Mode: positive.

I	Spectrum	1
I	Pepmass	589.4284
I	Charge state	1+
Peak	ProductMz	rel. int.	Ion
1	589.428	100	C30H62NaO9+ precursor
2	411.362	16
3	81.070	3	C6H9+
4	95.086	2	C7H11+
5	313.273	2	C19H37O3+
6	89.060	2	C4H9O2+
7	109.101	2	C8H13+
8	117.091	1	C6H13O2+
9	555.390	1
10	83.086	1	C6H11+
11	87.045	1	C4H7O2+
12	111.044	1	C6H7O2+
13	317.160	1
14	133.086	1	C6H13O3+
15	85.102	1	C6H13+
16	429.372	1
17	227.126	1	C10H20NaO4+
18	213.112	1	C11H17O4+
-> Best ion formula, uncertain: C30H62NaO9+. Another ion of the same compound would help confirm this. Estimated probability 0.54. Retention 5.8 min.

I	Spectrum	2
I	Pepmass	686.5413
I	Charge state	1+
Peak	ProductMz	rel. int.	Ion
1	89.060	100	C4H9O2+
2	85.102	49	C6H13+
3	117.091	28	C6H13O2+
4	133.086	24	C6H13O3+
5	257.247	18	C16H33O2+
6	87.045	14	C4H7O2+
7	177.112	12	C8H17O4+
8	301.273	11	C18H37O3+
9	97.102	11	C7H13+
10	99.117	9	C7H15+
11	111.117	8	C8H15+
12	169.195	6	C12H25+
13	161.117	6	C8H17O3+
14	83.086	6	C6H11+
15	131.107	6	C7H15O2+
16	113.133	6	C8H17+
17	213.221	5	C14H29O+
18	221.138	5	C10H21O5+
-> Tentatively CCCCCCCCCCCCCCCOCCOCCOCCOCCOCCOCCOCCOCCOCCOCCO or a related isomer (C35H72O11, [M+NH4]+). Estimated probability 0.52. Retention 5.7 min.

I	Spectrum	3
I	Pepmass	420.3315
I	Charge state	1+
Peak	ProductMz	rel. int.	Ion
1	171.138	100	C10H19O2+
2	87.045	25	C4H7O2+
3	172.141	13
-> C22H46NO6+; most likely C22H42O6 as [M+NH4]+. No structure assigned. A better scan would help confirm this. Estimated probability 0.80. Retention 5.7 min.
Ranked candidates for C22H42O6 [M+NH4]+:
  2-[2-(2-octanoyloxyethoxy)ethoxy]ethyl octanoate, CCCCCCCC(=O)OCCOCCOCCOC(=O)CCCCCCC (0.15)
  Triethylene glycol bis(2-ethylhexanoate), CCCCC(CC)C(=O)OCCOCCOCCOC(=O)C(CC)CCCC (0.04)
  Span 40, CCCCCCCCCCCCCCCC(=O)OCC(O)C1OCC(O)C1O (0.04)
  not listed (0.77)

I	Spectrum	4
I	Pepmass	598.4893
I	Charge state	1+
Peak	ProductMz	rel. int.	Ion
1	89.060	100
2	85.102	63	C6H13+
3	117.091	32	C6H13O2+
4	301.273	28	C18H37O3+
5	133.086	24
6	257.247	18	C16H33O2+
7	97.102	17	C7H13+
8	111.117	15	C8H15+
9	87.045	14	C4H7O2+
10	99.117	12	C7H15+
11	213.221	11	C14H29O+
12	169.195	10	C12H25+
13	177.112	10
14	175.133	9	C9H19O3+
15	113.133	8	C8H17+
16	131.107	8	C7H15O2+
17	221.138	8
18	302.277	7
-> C31H68NO9+; most likely C31H64O9 as [M+NH4]+. No structure assigned. Estimated probability 1.00. Retention 5.8 min.
Ranked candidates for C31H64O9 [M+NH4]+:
  CCCCCCCCCCCCOCCOCCOCCOCCOCCOCCOCCOCCOC(C)C (0.09)
  CCCCCCCCCCCCOCC(C)OCC(C)OCC(C)OCCOCCOCCOCCOCCO (0.04)
  not listed (0.87)

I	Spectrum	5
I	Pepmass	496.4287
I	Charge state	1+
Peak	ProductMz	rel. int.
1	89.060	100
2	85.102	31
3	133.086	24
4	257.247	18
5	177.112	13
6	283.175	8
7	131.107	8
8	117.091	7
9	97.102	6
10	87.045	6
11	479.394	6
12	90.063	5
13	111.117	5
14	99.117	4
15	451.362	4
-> Low-mass fragments fit 133.086 C6H13O3+, 131.107 C7H15O2+, 117.091 C6H13O2+, 97.102 C7H13+, 89.060 C4H9O2+, 87.045 C4H7O2+, 85.102 C6H13+. Possible markers: 133.086 (polyethylene glycol unit), 89.060 (polyethylene glycol unit). Retention 5.7 min.

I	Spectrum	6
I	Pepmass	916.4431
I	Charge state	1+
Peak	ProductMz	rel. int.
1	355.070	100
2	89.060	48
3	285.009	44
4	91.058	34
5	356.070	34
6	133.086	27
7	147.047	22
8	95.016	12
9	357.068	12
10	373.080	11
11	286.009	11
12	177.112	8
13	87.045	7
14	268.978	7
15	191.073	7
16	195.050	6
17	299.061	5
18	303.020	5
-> Low-mass fragments fit 133.086 C6H13O3+, 89.060 C4H9O2+, 87.045 C4H7O2+. Possible markers: 133.086 (polyethylene glycol unit), 89.060 (polyethylene glycol unit). Retention 5.8 min.

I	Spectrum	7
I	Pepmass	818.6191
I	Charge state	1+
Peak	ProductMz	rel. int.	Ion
1	89.060	100	C4H9O2+
2	85.102	40	C6H13+
3	133.086	34	C6H13O3+
4	117.091	32	C6H13O2+
5	87.045	19	C4H7O2+
6	177.112	15	C8H17O4+
7	257.247	12	C16H33O2+
8	97.102	10	C7H13+
9	161.117	8	C8H17O3+
10	111.117	7	C8H15+
11	301.273	7	C18H37O3+
12	99.117	6	C7H15+
13	169.195	5	C12H25+
14	113.133	4	C8H17+
15	83.086	4	C6H11+
16	90.064	4
-> C41H88NO14+; most likely C41H84O14 as [M+NH4]+. No structure assigned. Estimated probability 0.71. Retention 5.7 min.
Ranked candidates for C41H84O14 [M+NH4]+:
  CCCCCCCCCCOCC(C)OCC(C)OCC(C)OCC(C)OCC(C)OCCOCCOCCOCCOCCOCCOCCOCCO (in silico) (0.21)
  not listed (0.79)

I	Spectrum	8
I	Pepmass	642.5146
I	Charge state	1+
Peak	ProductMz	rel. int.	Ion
1	89.060	100	C4H9O2+
2	85.102	42	C6H13+
3	257.247	24	C16H33O2+
4	117.091	20	C6H13O2+
5	133.086	18	C6H13O3+
6	177.112	13	C8H17O4+
7	87.045	11	C4H7O2+
8	97.102	10	C7H13+
9	301.273	9	C18H37O3+
10	131.107	8	C7H15O2+
11	111.117	7	C8H15+
12	99.117	6	C7H15+
13	161.117	6	C8H17O3+
14	169.195	5	C12H25+
15	258.251	5
16	83.086	5	C6H11+
17	113.133	5	C8H17+
18	90.063	5
-> C33H72NO10+; most likely C33H68O10 as [M+NH4]+. No structure assigned. Likely class: Organooxygen compounds. Estimated probability 1.00. Retention 5.8 min.
Ranked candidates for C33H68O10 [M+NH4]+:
  CCCCCCCCCCCCOCCOCCOCCOCCOCCOCCOCCOCCOCCOC(C)C (0.17)
  not listed (0.83)

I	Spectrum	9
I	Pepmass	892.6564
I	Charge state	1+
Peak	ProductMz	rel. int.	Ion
1	89.060	100	C4H9O2+
2	133.086	54	C6H13O3+
3	177.112	18	C8H17O4+
4	85.102	16	C6H13+
5	87.045	16	C4H7O2+
6	117.091	12	C6H13O2+
7	131.070	5	C6H11O3+
8	285.279	5	C18H37O2+
9	97.102	5	C7H13+
10	90.063	5
-> Tentatively CCCCCCCCCCCCCCOCCOCCOCCOCCOCCOCCOCCOCCOCCOCCOCCOCCOCCOCCOCCO or a related isomer (C44H90O16, [M+NH4]+). Estimated probability 0.52. Retention 5.7 min.
Ranked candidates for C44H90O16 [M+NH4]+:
  CCCCCCCCCCCCCCOCCOCCOCCOCCOCCOCCOCCOCCOCCOCCOCCOCCOCCOCCOCCO (0.33)
  not listed (0.67)

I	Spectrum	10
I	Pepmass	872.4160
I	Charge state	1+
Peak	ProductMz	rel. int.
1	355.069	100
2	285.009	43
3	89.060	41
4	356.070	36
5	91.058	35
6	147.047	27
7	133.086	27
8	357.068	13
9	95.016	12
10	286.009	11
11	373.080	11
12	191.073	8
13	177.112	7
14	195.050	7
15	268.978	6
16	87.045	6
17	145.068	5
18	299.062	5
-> Reads as siloxane background ion. A better scan would help confirm this. Estimated probability 0.93. Retention 5.8 min.

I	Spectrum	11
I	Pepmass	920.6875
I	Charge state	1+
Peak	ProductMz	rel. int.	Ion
1	89.060	100	C4H9O2+
2	117.091	34	C6H13O2+
3	85.102	33	C6H13+
4	133.086	32	C6H13O3+
5	87.045	21	C4H7O2+
6	177.112	14	C8H17O4+
7	257.247	11	C16H33O2+
8	97.102	8	C7H13+
9	161.117	7	C8H17O3+
10	301.273	6	C18H37O3+
11	111.117	6	C8H15+
12	129.091	5	C7H13O2+
13	99.117	5	C7H15+
14	169.195	5	C12H25+
15	83.086	4	C6H11+
16	213.221	4	C14H29O+
-> Tentatively CCCCCCCCCCCCCCCCOCCOCCOCCOCCOCCOCCOCCOCCOCCOCCOCCOCCOCCOCCOCCO or a related isomer (C46H94O16, [M+NH4]+). Estimated probability 0.51. Retention 5.8 min.
Ranked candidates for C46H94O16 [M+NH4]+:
  CCCCCCCCCCCCCCCCOCCOCCOCCOCCOCCOCCOCCOCCOCCOCCOCCOCCOCCOCCOCCO (0.37)
  not listed (0.63)

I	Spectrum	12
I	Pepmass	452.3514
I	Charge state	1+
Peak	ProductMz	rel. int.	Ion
1	89.060	100
2	133.086	55
3	85.102	29	C6H13+
4	239.149	27
5	407.336	24
6	177.112	12
7	97.102	7	C7H13+
8	408.340	7
9	435.369	7
10	257.247	6	C16H33O2+
11	111.117	5	C8H15+
12	90.064	5
13	301.273	5
14	151.096	5
15	99.117	5	C7H15+
16	117.091	4	C6H13O2+
17	83.086	4	C6H11+
18	134.089	4
-> Best ion formula, uncertain: C30H46NO2+. A better scan would help confirm this. Estimated probability 0.70. Retention 5.7 min.

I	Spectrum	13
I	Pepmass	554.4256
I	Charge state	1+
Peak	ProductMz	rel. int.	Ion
1	87.045	100	C4H7O2+
2	89.060	41	C4H9O2+
3	133.086	22	C6H13O3+
4	355.069	16
5	91.058	14
6	285.009	12
7	177.112	8	C8H17O4+
8	85.102	8	C6H13+
9	103.039	7	C4H7O3+
10	356.070	5
11	88.048	5
12	554.426	4	C28H60NO9+ precursor
-> C28H60NO9+; most likely C28H56O9 as [M+NH4]+. No structure assigned. Estimated probability 0.81. Retention 5.7 min.
Ranked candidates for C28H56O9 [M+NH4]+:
  CCCCCCCCCCCCOCCOCCOCCOCCOCCOCCOCCOC(C)=O (0.38)
  not listed (0.62)

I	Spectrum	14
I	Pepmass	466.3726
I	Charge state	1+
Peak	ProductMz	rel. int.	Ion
1	87.045	100	C4H7O2+
2	89.060	43
3	133.086	21
4	103.039	15	C4H7O3+
5	85.102	13	C6H13+
6	103.076	9	C5H11O2+
7	177.112	7
8	451.351	5
9	88.048	5
10	97.102	4	C7H13+
-> Best ion formula, uncertain: C24H52NO7+. Estimated probability 0.52. Retention 5.8 min.
Ranked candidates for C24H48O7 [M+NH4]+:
  CCCCCCCCCCCCCCOCCOCCOCCOCCOCC(=O)O (0.31)
  not listed (0.69)

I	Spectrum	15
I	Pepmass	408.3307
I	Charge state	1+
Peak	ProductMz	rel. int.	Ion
1	89.060	100
2	195.123	48	C8H19O5+
3	133.086	40
4	363.310	31	C20H43O5+ loss of CH3NO
5	85.102	23	C6H13+
6	177.112	11
7	391.343	10
8	364.313	8
9	107.071	7	C4H11O3+
10	257.247	6	C16H33O2+
11	151.096	6	C6H15O4+
12	90.063	6
13	196.126	5
14	97.102	4	C7H13+
-> Tentatively 2-[2-[2-(2-dodecoxyethoxy)ethoxy]ethoxy]ethyl formate, CCCCCCCCCCCCOCCOCCOCCOCCOC=O or a related isomer (C21H42O6, [M+NH4]+). Estimated probability 0.55. Retention 5.7 min.
Ranked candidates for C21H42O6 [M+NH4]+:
  2-[2-[2-(2-dodecoxyethoxy)ethoxy]ethoxy]ethyl formate, CCCCCCCCCCCCOCCOCCOCCOCCOC=O (0.55)
  not listed (0.45)

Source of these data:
Listed for the study as a whole: Homo sapiens, environmental samples
Mass spectrometer: Orbitrap (Q-Exactive)
Study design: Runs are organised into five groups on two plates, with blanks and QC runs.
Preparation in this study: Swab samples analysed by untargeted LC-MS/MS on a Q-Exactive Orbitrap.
Material: swab
Repository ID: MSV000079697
